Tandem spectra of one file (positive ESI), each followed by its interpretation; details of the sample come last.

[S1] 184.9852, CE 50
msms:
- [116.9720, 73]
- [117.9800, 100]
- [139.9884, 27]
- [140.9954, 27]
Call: Reads as inorganic or metal-containing ion. Confidence 0.65. tR 1.8 min.

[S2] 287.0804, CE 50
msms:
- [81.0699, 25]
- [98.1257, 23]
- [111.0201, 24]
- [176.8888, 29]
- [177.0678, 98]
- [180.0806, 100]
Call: Ion formula probably C9H21O6P2+. Some main peaks are unassigned, so the spectrum may be mixed. tR 1.8 min.

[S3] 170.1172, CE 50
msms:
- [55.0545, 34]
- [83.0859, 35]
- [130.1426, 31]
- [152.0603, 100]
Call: The ion is C9H16NO2+. Some main peaks are unassigned, so the spectrum may be mixed. The spectrum may be mixed. tR 1.8 min.

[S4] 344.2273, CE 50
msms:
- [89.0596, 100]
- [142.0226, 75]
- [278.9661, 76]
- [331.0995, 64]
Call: Tentatively heptaethylene glycol, OCCOCCOCCOCCOCCOCCOCCO (C14H30O8, [M+NH4]+). Some main peaks are unassigned, so the spectrum may be mixed. tR 1.8 min.

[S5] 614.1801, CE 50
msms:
- [466.1072, 4, "C16H20N9O4S2+ (loss of C6H12O4)"]
- [480.1247, 10]
- [481.1316, 14, "C19H25N6O5S2+ (loss of C3H7N3O3)"]
- [494.1418, 5]
- [495.1466, 55, "C20H27N6O5S2+ (loss of C2H5N3O3)"]
- [496.1547, 85, "C18H26N9O4S2+ (loss of C4H6O4)"]
- [555.1673, 90]
- [614.1810, 100, "precursor"]
Call: [2M+NH4]+ of C11H14N4O4S; a weak lead is 5'-Methylthioinosine, CSCC1OC(n2cnc3c(=O)[nH]cnc32)C(O)C1O or something close to it. Another ion of the same compound would help confirm this. Confidence 0.61. tR 1.8 min.

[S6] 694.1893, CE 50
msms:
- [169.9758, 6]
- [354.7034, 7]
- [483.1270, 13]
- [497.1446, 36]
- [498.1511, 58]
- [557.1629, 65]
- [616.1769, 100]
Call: Formula candidates: C31H37NO15P+, score 0.30; C33H37KNO13+, score 0.13. tR 1.8 min.

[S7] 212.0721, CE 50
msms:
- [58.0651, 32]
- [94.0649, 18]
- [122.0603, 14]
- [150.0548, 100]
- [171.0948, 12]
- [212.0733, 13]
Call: Small ions: 94.0649 C6H8N+, 58.0651 C3H8N+. tR 1.8 min.

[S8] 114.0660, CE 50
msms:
- [44.0494, 99, "C2H6N+ (loss of C2H2N2O)"]
- [105.1018, 7]
- [114.0663, 100, "precursor"]
Call: Likely formula C4H7N3O ([M+H]+, ion C4H8N3O+). A better scan would help confirm this. Confidence 0.79. tR 1.8 min.
Ranked candidates for C4H7N3O [M+H]+: Creatinine, CN1CC(=O)NC1=N, p=0.33; something else, p=0.67

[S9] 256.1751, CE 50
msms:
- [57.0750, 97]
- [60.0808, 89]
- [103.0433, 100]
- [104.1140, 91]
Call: The ion is C10H26NO6+. Another ion of the same compound would help confirm this. tR 1.8 min.

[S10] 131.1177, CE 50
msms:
- [70.0650, 14, "C4H8N+ (loss of C2H7NO)"]
- [88.0760, 15, "C4H10NO+ (loss of C2H5N)"]
- [131.1178, 100, "precursor"]
Call: The ion is C6H15N2O+. A better scan would help confirm this. Confidence 0.98. tR 1.8 min.

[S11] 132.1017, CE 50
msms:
- [40.0490, 7]
- [44.0494, 10, "C2H6N+ (loss of C4H8O2)"]
- [69.0698, 7, "C5H9+ (loss of CH5NO2)"]
- [72.0809, 8, "C4H10N+ (loss of C2H4O2)"]
- [86.0963, 100, "C5H12N+ (loss of CH2O2)"]
Call: [M+H]+ of C6H13NO2; a weak lead is Leucine, CC(C)CC(N)C(=O)O or something close to it. Class: Carboxylic acids and derivatives. Confidence 0.54. tR 1.9 min.
Ranked candidates for C6H13NO2 [M+H]+: Leucine, CC(C)CC(N)C(=O)O, p=0.54; Isoleucine, CCC(C)C(N)C(=O)O, p=0.09; something else, p=0.37

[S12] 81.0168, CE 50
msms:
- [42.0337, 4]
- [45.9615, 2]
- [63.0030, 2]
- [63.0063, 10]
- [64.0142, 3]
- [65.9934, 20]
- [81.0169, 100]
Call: Precursor loses H2O to 63.0063. Small ions: 42.0337 C2H4N+. tR 1.9 min.

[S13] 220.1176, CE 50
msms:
- [67.0541, 35, "C5H7+ (loss of C4H11NO5)"]
- [72.0445, 29, "C3H6NO+ (loss of C6H12O4)"]
- [90.0550, 100, "C3H8NO2+ (loss of C6H10O3)"]
- [135.0593, 33]
- [184.0951, 33]
- [202.1066, 42, "C9H16NO4+ (loss of H2O)"]
Call: Likely pantothenic acid, CC(C)(CO)C(O)C(=O)NCCC(=O)O (C9H17NO5, [M+H]+). Confidence 0.86. tR 1.9 min.
Ranked candidates for C9H17NO5 [M+H]+: pantothenic acid, CC(C)(CO)C(O)C(=O)NCCC(=O)O, p=0.86; something else, p=0.14

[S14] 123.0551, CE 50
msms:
- [76.0941, 5]
- [77.0724, 3]
- [80.0494, 24, "C5H6N+ (loss of HNCO)"]
- [96.0444, 6, "C5H6NO+ (loss of HCN)"]
- [123.0551, 100, "precursor"]
Call: [M+H]+ of C6H6N2O; a weak lead is Isonicotinamide, NC(=O)c1ccncc1 or something close to it. Confidence 0.53. tR 1.9 min.
Ranked candidates for C6H6N2O [M+H]+: Nicotinamide, NC(=O)c1cccnc1, p=0.30; Isonicotinamide, NC(=O)c1ccncc1, p=0.30; something else, p=0.40

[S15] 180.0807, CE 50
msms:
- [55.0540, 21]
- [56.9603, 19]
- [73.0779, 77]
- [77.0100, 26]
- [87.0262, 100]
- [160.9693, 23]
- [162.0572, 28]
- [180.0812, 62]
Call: Ion formula probably C13H10N+. Possibly formed in the source. Some main peaks are unassigned, so the spectrum may be mixed. tR 1.9 min.

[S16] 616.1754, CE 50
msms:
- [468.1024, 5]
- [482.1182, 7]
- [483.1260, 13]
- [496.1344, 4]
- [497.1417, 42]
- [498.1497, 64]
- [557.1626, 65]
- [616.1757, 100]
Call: Formula candidates: C24H36NNaO14P+, score 0.35. tR 1.9 min.

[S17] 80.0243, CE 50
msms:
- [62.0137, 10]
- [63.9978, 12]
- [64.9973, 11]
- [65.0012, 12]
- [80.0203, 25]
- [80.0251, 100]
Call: The ion is C2H7OS+. The selected precursor is its M+1 isotope peak. tR 1.9 min.

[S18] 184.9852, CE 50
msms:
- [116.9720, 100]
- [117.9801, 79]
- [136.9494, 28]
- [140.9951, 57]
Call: Reads as inorganic or metal-containing ion. Confidence 0.65. tR 1.9 min.

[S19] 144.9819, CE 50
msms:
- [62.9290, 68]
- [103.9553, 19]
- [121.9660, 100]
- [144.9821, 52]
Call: Reads as inorganic or metal-containing ion. A better scan would help confirm this. Confidence 0.78. tR 1.9 min.

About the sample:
Species: Homo sapiens (uninfected)
Mass spectrometer: Thermo Orbitrap Exploris 240
Run details: time: 12 h; treatment: vehicle (DMSO); health: uninfected; material: red blood cells; chromatography: HILIC; Atlantis Premier BEH Z-HILIC (100 x 2.1mm, 1.7um)
Project: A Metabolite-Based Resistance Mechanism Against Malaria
